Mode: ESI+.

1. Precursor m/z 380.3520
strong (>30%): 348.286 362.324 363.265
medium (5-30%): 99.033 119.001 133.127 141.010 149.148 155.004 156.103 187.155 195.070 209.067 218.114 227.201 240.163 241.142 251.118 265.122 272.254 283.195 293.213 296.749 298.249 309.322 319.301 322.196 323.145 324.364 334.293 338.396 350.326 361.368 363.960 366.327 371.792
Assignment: Tentative composition C22H47NNaO2+. This ion alone may not settle the call. Some main peaks are unassigned, so the spectrum may be mixed. Eluted at 12.2 min.

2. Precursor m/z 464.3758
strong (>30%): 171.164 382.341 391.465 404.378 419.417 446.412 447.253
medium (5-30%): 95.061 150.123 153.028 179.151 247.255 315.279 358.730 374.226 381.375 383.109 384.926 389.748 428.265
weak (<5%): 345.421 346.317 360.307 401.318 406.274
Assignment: Tentative composition C28H50NO4+. Some main peaks are unassigned, so the spectrum may be mixed. Eluted at 12.0 min.

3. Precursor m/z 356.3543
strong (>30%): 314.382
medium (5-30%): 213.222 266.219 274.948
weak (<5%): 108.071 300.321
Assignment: Ion formula C22H46NO2+; adduct and structure open. Some main peaks are unassigned, so the spectrum may be mixed. Eluted at 12.3 min.

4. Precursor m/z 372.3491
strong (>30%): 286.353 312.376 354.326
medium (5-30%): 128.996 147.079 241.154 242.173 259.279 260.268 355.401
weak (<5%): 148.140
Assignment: Tentative composition C22H46NO3+. Some main peaks are unassigned, so the spectrum may be mixed. Eluted at 12.5 min.

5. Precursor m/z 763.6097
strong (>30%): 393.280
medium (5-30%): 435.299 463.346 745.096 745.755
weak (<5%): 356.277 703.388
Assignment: Tentative composition C44H84NaO8+. Eluted at 12.2 min.
Peaks:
- 393.280 C27H37O2+
- 435.299 C22H43O8+

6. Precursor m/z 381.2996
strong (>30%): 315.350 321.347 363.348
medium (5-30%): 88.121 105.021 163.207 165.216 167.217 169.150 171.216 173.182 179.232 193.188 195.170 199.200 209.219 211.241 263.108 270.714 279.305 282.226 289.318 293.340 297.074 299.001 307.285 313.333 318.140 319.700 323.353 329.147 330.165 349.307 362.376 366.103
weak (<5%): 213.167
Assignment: Tentative composition C21H42NaO4+. This ion alone may not settle the call. Some main peaks are unassigned, so the spectrum may be mixed. Eluted at 12.0 min.

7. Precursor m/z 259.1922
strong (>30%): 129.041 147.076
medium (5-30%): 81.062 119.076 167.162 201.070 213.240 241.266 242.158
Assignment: Tentative composition C14H27O4+. This scan alone may not settle the call. Some main peaks are unassigned, so the spectrum may be mixed. Eluted at 12.2 min.

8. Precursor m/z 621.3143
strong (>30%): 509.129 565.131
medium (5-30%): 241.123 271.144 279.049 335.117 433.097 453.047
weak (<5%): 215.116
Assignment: Ion formula C33H51O7P2+; adduct and structure open. This scan alone may not settle the call. Some main peaks are unassigned, so the spectrum may be mixed. Eluted at 12.4 min.

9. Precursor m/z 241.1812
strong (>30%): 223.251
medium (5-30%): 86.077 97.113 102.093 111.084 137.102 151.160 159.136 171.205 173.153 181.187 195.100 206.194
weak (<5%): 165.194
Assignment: Ion formula C14H25O3+; adduct and structure open. This scan alone may not settle the call. Some main peaks are unassigned, so the spectrum may be mixed. Eluted at 12.3 min.

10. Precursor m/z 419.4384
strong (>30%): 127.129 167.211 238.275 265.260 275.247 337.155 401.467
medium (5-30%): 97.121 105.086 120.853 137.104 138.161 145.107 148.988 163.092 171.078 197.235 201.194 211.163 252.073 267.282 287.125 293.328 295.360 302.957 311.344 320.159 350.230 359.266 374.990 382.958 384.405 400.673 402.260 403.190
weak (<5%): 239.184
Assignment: Tentative composition C28H55N2+. Eluted at 12.5 min.

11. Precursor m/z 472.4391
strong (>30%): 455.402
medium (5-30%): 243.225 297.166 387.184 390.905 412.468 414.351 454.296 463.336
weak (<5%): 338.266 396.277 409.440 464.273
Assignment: Tentative composition C28H58NO4+. This scan alone may not settle the call. Some main peaks are unassigned, so the spectrum may be mixed. Eluted at 12.2 min.

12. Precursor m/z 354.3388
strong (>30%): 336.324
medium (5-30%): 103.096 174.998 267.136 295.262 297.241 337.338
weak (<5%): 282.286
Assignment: Ion formula C22H44NO2+; adduct and structure open. This scan alone may not settle the call. Eluted at 12.5 min.

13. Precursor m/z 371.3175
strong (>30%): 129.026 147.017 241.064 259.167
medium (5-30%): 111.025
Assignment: Ion formula C22H43O4+; adduct and structure open. This scan alone may not settle the call. Some main peaks are unassigned, so the spectrum may be mixed. Eluted at 12.3 min.

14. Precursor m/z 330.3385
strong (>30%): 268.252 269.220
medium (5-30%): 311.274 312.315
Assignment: Tentative composition C20H44NO2+. Some main peaks are unassigned, so the spectrum may be mixed. Eluted at 12.3 min.

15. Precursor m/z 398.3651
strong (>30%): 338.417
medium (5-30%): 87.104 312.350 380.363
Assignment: Tentative composition C24H48NO3+. This scan alone may not settle the call. Some main peaks are unassigned, so the spectrum may be mixed. Eluted at 12.4 min.

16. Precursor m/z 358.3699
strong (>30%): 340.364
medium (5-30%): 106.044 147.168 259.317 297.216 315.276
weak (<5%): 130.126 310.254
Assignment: Tentative composition C22H48NO2+. Eluted at 12.3 min.

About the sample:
Organism or sample type: Homo sapiens
Acquired on: LTQ Orbitrap Velos
Treatment: viral protein NSP4 plasmid
Material: cells
Strain: HEK293T
Time: 48 h
Project: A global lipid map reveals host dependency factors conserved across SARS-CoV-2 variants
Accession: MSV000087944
